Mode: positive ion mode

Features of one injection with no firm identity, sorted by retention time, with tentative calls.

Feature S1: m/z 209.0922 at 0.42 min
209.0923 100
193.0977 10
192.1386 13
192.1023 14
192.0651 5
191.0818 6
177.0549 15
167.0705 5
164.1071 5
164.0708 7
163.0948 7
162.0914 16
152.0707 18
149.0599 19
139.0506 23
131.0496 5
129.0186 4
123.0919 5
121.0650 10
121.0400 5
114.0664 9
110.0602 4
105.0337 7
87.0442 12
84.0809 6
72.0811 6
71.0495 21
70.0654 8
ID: Tentatively 2-(butanoylamino)pyridine-3-carboxylic acid, CCCC(=O)Nc1ncccc1C(=O)O or a related isomer (C10H12N2O3, [M+H]+).
Structure candidates for C10H12N2O3 [M+H]+, most likely first: 2-(butanoylamino)pyridine-3-carboxylic acid, CCCC(=O)Nc1ncccc1C(=O)O: 0.35; O=C(C=Cc1c[nH]cn1)OCC=CCO (in silico): 0.03; something else: 0.62
Fragment ions: 70.0654 C4H8N+; 71.0495 C4H7O+; 72.0811 C4H10N+; 84.0809 C5H10N+; 87.0442 C4H7O2+; 105.0337 C7H5O+; 110.0602 C6H8NO+ loss of C4H5NO2; 121.0400 C6H5N2O+ loss of C4H8O2; 121.0650 C8H9O+ loss of C2H4N2O2; 123.0919 C7H11N2+ loss of C3H2O3; 131.0496 C9H7O+ loss of CH6N2O2; 139.0506 C6H7N2O2+ loss of C4H6O; 149.0599 C9H9O2+ loss of CH4N2O; 152.0707 C8H10NO2+ loss of C2H3NO; 164.0708 C9H10NO2+ loss of CH3NO; 167.0705 C9H11O3+ loss of CH2N2; 191.0818 C10H11N2O2+ loss of H2O; 192.0651 C10H10NO3+ loss of NH3; 209.0923 C10H13N2O3+ precursor

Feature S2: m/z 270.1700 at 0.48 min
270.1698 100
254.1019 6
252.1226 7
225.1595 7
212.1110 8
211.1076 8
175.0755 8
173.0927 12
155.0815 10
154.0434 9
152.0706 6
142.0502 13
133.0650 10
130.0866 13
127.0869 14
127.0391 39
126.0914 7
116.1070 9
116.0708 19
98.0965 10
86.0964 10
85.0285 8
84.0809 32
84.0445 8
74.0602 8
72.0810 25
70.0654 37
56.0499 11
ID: C14H24NO4+; most likely C14H23NO4 as [M+H]+. No structure assigned.
Fragment ions: 56.0499 C3H6N+; 70.0654 C4H8N+; 72.0810 C4H10N+; 74.0602 C3H8NO+; 84.0445 C4H6NO+; 84.0809 C5H10N+; 85.0285 C4H5O2+; 86.0964 C5H12N+; 98.0965 C6H12N+; 116.0708 C5H10NO2+; 116.1070 C6H14NO+; 126.0914 C7H12NO+; 127.0391 C6H7O3+; 130.0866 C6H12NO2+; 133.0650 C9H9O+; 142.0502 C6H8NO3+; 152.0706 C8H10NO2+; 175.0755 C11H11O2+ loss of C3H13NO2; 270.1698 C14H24NO4+ precursor

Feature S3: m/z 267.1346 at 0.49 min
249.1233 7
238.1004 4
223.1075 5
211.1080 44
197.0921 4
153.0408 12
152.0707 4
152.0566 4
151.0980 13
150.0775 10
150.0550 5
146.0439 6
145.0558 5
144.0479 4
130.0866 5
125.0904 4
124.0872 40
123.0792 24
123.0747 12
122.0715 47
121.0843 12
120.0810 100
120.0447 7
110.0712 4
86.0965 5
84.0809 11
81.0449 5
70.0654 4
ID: Tentative composition C13H19N2O4+. A better scan would help confirm this.

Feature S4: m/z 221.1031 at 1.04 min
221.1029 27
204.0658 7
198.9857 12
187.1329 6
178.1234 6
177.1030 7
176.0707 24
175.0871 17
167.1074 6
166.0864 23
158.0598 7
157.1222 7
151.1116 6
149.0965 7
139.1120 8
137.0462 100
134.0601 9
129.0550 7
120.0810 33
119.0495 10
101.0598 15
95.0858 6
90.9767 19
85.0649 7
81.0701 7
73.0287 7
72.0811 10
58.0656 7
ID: Tentative composition C10H13N4O2+.
Structure candidates for C10H12N4O2 [M+H]+, most likely first: 7-(4-oxopentan-2-yl)-1H-purin-6-one, CC(=O)CC(C)n1cnc2nc[nH]c(=O)c21: 0.04; 9-(4-oxopentan-2-yl)-1H-purin-6-one, CC(=O)CC(C)n1cnc2c(=O)[nH]cnc21: 0.04; 2-(6-oxo-1H-purin-7-yl)pentanal, CCCC(C=O)n1cnc2nc[nH]c(=O)c21: 0.04; something else: 0.88
Fragment ions: 58.0656 C3H8N+; 72.0811 C4H10N+; 73.0287 C3H5O2+; 81.0701 C6H9+; 85.0649 C5H9O+; 95.0858 C7H11+; 101.0598 C5H9O2+; 119.0495 C8H7O+; 120.0810 C8H10N+; 134.0601 C8H8NO+ loss of C2H5N3O; 137.0462 C5H5N4O+ loss of C5H8O; 166.0864 C9H12NO2+ loss of CHN3; 221.1029 C10H13N4O2+ precursor

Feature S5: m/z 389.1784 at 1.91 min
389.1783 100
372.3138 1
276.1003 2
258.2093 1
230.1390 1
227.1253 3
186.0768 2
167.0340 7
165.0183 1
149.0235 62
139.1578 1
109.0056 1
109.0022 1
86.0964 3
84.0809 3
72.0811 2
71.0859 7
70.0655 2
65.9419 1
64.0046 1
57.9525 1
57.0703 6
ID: Fragments with one fitting formula: 84.0809 C5H10N+, 71.0859 C5H11+, 57.0703 C4H9+. Formula: undetermined. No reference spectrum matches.

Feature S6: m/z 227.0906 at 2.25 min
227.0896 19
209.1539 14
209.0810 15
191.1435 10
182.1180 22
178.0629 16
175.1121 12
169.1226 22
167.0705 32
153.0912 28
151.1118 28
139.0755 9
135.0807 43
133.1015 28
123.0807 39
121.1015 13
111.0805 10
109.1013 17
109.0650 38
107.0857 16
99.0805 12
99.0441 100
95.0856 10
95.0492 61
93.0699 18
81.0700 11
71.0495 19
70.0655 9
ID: C11H15O5+; most likely C11H14O5 as [M+H]+. No structure assigned.
Fragment ions: 71.0495 C4H7O+; 81.0700 C6H9+; 93.0699 C7H9+; 95.0492 C6H7O+; 95.0856 C7H11+; 99.0441 C5H7O2+; 99.0805 C6H11O+; 107.0857 C8H11+; 109.0650 C7H9O+; 109.1013 C8H13+; 111.0805 C7H11O+; 121.1015 C9H13+; 123.0807 C8H11O+; 135.0807 C9H11O+ loss of C2H4O4; 139.0755 C8H11O2+ loss of C3H4O3; 153.0912 C9H13O2+ loss of C2H2O3; 167.0705 C9H11O3+ loss of C2H4O2; 178.0629 C10H10O3+•; 209.0810 C11H13O4+ loss of H2O; 227.0896 C11H15O5+ precursor

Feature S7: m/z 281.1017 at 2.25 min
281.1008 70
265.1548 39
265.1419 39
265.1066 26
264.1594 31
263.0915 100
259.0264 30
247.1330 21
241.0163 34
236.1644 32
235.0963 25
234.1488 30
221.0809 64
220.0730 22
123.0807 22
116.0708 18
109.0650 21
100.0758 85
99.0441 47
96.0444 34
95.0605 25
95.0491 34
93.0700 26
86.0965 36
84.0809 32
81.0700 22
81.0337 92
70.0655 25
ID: Neutral losses: H2O to 263.0915, CH2O2 to 235.0963, C2H4O2 to 221.0809. Fragments with one fitting formula: 123.0807 C8H11O+, 116.0708 C5H10NO2+, 109.0650 C7H9O+, 100.0758 C5H10NO+, 99.0441 C5H7O2+, 96.0444 C5H6NO+, 95.0605 C5H7N2+, 95.0491 C6H7O+, 93.0700 C7H9+, 86.0965 C5H12N+, 84.0809 C5H10N+, 81.0700 C6H9+, 81.0337 C5H5O+, 70.0655 C4H8N+. Formula: undetermined. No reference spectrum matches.

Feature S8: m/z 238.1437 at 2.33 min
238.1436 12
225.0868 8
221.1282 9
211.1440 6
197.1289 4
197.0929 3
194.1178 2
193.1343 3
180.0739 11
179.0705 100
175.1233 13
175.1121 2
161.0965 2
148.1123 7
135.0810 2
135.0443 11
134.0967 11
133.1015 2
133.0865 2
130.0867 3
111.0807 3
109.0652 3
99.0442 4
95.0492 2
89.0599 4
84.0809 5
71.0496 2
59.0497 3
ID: C13H20NO3+; most likely C13H20NO3 as [M]+. No structure assigned.
Structure candidates for C13H20NO3 [M]+, most likely first: 2-(4-methoxybenzoyl)oxyethyl-trimethylazanium, COc1ccc(C(=O)OCC[N+](C)(C)C)cc1: 0.38; COc1cccc(C(=O)OCC[N+](C)(C)C)c1 (in silico): 0.04; something else: 0.58
Fragment ions: 84.0809 C5H10N+; 99.0442 C5H7O2+; 134.0967 C9H12N+; 135.0443 C8H7O2+; 148.1123 C10H14N+ loss of C3H6O3; 179.0705 C10H11O3+ loss of C3H9N; 238.1436 C13H20NO3+ precursor

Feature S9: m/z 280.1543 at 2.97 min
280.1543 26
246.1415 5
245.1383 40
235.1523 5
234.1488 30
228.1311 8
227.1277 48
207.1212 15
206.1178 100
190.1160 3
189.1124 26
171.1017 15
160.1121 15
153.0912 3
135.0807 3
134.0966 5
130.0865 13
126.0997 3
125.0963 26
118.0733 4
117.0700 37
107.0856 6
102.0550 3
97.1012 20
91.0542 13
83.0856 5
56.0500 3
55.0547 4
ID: Tentative composition C15H22NO4+. Another ion of the same compound would help confirm this.
Fragment ions: 83.0856 C6H11+; 91.0542 C7H7+; 97.1012 C7H13+; 107.0856 C8H11+; 117.0700 C9H9+; 125.0963 C8H13O+; 130.0865 C6H12NO2+; 134.0966 C9H12N+; 160.1121 C11H14N+; 171.1017 C9H15O3+; 189.1124 C9H17O4+ loss of C6H5N; 206.1178 C12H16NO2+ loss of C3H6O2; 227.1277 C12H19O4+ loss of C3H3N; 234.1488 C14H20NO2+ loss of CH2O2; 280.1543 C15H22NO4+ precursor

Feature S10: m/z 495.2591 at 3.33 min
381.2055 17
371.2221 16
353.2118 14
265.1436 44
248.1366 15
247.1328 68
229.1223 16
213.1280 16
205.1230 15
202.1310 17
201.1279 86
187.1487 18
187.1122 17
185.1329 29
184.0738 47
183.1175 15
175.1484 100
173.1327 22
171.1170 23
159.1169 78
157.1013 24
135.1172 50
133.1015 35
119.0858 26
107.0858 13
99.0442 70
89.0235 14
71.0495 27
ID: Fragments with one fitting formula: 173.1327 C13H17+, 171.1170 C13H15+, 159.1169 C12H15+, 157.1013 C12H13+, 135.1172 C10H15+, 133.1015 C10H13+, 119.0858 C9H11+, 107.0858 C8H11+, 99.0442 C5H7O2+, 89.0235 C3H5O3+, 71.0495 C4H7O+. Formula: undetermined. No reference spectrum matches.

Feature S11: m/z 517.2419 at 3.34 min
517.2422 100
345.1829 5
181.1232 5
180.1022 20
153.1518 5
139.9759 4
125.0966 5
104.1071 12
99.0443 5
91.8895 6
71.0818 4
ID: Tentative composition C26H38NaO9+. Another ion of the same compound would help confirm this.

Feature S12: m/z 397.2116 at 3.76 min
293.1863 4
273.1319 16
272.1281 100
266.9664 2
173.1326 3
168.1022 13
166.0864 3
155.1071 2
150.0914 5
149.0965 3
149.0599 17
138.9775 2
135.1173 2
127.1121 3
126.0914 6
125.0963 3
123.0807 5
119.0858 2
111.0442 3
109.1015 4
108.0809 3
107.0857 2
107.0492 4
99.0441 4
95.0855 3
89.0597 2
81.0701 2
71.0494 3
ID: Tentative composition C23H29N2O4+. A better scan would help confirm this.
Fragment ions: 123.0807 C8H11O+; 126.0914 C7H12NO+; 149.0599 C9H9O2+; 150.0914 C9H12NO+; 168.1022 C9H14NO2+; 272.1281 C16H18NO3+; 293.1863 C16H25N2O3+

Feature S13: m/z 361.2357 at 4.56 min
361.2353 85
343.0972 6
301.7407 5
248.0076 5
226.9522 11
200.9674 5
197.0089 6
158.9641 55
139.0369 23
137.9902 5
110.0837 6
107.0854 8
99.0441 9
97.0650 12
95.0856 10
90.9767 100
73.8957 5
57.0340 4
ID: Tentative composition C20H34NaO4+. A better scan would help confirm this. Some main peaks are unassigned, so the spectrum may be mixed.

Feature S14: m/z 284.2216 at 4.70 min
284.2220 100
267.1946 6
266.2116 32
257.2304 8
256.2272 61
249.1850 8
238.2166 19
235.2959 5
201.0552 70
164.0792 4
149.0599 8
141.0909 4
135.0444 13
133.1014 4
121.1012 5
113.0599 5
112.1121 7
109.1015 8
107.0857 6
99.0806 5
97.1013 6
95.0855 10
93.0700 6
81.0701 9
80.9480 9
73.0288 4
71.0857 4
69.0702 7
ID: Ion formula C16H30NO3+; adduct and structure open.
Fragment ions: 69.0702 C5H9+; 71.0857 C5H11+; 73.0288 C3H5O2+; 81.0701 C6H9+; 93.0700 C7H9+; 95.0855 C7H11+; 97.1013 C7H13+; 99.0806 C6H11O+; 107.0857 C8H11+; 109.1015 C8H13+; 112.1121 C7H14N+; 113.0599 C6H9O2+; 121.1012 C9H13+; 133.1014 C10H13+; 135.0444 C8H7O2+; 141.0909 C8H13O2+; 149.0599 C9H9O2+; 238.2166 C15H28NO+ loss of CH2O2; 249.1850 C16H25O2+ loss of H2O + NH3; 256.2272 C15H30NO2+ loss of CO; 266.2116 C16H28NO2+ loss of H2O; 284.2220 C16H30NO3+ precursor

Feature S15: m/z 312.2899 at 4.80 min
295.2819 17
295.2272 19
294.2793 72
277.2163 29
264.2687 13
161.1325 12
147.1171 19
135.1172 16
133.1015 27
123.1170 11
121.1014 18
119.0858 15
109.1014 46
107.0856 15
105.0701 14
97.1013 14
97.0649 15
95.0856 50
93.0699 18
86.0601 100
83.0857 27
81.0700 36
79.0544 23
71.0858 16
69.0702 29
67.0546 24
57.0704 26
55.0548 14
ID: A weak lead: SPB 19:2;O2, C19H37NO2, [M+H]+.
Fragment ions: 55.0548 C4H7+; 57.0704 C4H9+; 67.0546 C5H7+; 69.0702 C5H9+; 71.0858 C5H11+; 79.0544 C6H7+; 81.0700 C6H9+; 83.0857 C6H11+; 86.0601 C4H8NO+; 93.0699 C7H9+; 95.0856 C7H11+; 97.0649 C6H9O+; 97.1013 C7H13+; 105.0701 C8H9+; 107.0856 C8H11+; 109.1014 C8H13+; 119.0858 C9H11+; 121.1014 C9H13+; 123.1170 C9H15+; 133.1015 C10H13+; 135.1172 C10H15+; 147.1171 C11H15+; 161.1325 C12H17+; 264.2687 C18H34N+ loss of CH4O2; 294.2793 C19H36NO+ loss of H2O

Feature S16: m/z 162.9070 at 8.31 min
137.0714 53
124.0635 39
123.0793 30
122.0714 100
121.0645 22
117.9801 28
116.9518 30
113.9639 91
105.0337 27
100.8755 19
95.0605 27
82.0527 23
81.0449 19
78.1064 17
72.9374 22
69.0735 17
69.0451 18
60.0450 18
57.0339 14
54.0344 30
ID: Formula: undetermined. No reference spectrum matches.

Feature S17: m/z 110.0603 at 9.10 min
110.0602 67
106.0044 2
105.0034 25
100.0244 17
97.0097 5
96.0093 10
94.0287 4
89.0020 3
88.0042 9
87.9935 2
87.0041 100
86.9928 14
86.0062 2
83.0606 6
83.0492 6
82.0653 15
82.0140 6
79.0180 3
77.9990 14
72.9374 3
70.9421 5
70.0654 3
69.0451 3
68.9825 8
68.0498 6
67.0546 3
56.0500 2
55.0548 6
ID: Tentative composition C6H8NO+. A better scan would help confirm this. Some main peaks are unassigned, so the spectrum may be mixed.
